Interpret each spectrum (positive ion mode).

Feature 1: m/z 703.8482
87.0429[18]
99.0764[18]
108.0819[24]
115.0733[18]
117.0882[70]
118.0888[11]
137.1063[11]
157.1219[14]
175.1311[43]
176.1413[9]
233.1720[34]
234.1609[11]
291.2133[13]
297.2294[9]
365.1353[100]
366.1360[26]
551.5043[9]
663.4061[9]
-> Low-mass fragments fit 108.0819 C7H10N+, 87.0429 C4H7O2+. Retention time: 7.2 min.

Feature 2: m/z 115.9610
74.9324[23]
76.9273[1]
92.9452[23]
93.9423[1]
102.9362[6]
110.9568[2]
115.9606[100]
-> Reads as inorganic or metal-containing ion. (p = 0.80). Retention time: 7.5 min.

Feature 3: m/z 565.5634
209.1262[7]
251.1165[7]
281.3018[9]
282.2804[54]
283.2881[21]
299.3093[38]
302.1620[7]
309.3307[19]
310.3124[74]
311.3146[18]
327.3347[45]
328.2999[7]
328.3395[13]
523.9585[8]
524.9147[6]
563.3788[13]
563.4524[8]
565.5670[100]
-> Composition C36H73N2O2+; not identified further. This scan alone may not settle the call. Retention time: 7.3 min.

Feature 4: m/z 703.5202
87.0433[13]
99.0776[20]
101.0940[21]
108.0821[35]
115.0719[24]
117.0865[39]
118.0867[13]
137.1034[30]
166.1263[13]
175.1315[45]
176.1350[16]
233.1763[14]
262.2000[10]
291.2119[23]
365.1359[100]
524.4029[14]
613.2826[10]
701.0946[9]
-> Low-mass fragments fit 118.0867 C5H12NO2+, 87.0433 C4H7O2+. Retention time: 7.1 min.

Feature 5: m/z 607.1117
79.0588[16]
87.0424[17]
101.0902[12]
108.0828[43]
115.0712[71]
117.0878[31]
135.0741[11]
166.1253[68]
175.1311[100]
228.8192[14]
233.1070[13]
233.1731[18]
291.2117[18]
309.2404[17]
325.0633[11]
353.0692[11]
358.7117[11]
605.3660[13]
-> Low-mass fragments fit 87.0424 C4H7O2+. Retention time: 7.1 min.

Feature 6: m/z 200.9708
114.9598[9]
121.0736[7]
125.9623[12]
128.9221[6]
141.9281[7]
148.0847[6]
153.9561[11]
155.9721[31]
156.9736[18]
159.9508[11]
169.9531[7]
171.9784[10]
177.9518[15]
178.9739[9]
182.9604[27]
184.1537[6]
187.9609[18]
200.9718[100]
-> Tentative composition C9H3ClNaO2+. Retention time: 7.4 min.

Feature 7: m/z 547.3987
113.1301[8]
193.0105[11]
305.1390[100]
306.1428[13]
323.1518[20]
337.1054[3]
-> C33H55O6+; most likely C33H54O6 as [M+H]+. No structure assigned. Likely class: Benzene and substituted derivatives. (p = 0.94). Retention time: 7.2 min.
Assigned peaks: 305.1390 = C17H21O5+; 193.0105 = C9H5O5+
Ranked candidates for C33H54O6 [M+H]+: Tris(2-ethylhexyl)trimellitate, CCCCC(CC)COC(=O)c1ccc(C(=O)OCC(CC)CCCC)c(C(=O)OCC(CC)CCCC)c1: 0.30; trioctyl benzene-1,2,4-tricarboxylate, CCCCCCCCOC(=O)c1ccc(C(=O)OCCCCCCCC)c(C(=O)OCCCCCCCC)c1: 0.14; tris(6-methylheptyl) benzene-1,2,4-tricarboxylate, CC(C)CCCCCOC(=O)c1ccc(C(=O)OCCCCCC(C)C)c(C(=O)OCCCCCC(C)C)c1: 0.09; trioctan-2-yl benzene-1,2,4-tricarboxylate, CCCCCCC(C)OC(=O)c1ccc(C(=O)OC(C)CCCCCC)c(C(=O)OC(C)CCCCCC)c1: 0.04; something else: 0.43

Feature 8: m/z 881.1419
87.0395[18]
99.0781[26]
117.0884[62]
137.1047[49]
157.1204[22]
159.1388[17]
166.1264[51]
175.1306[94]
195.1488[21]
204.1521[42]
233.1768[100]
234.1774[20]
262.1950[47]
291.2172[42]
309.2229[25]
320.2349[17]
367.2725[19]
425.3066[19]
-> Low-mass fragments fit 159.1388 C9H19O2+. Retention time: 6.9 min.

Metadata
Source: Homo sapiens
MS platform: maXis
Sample metadata: clinical group: healthy; material: skin
Project: DrugMetabolism
Repository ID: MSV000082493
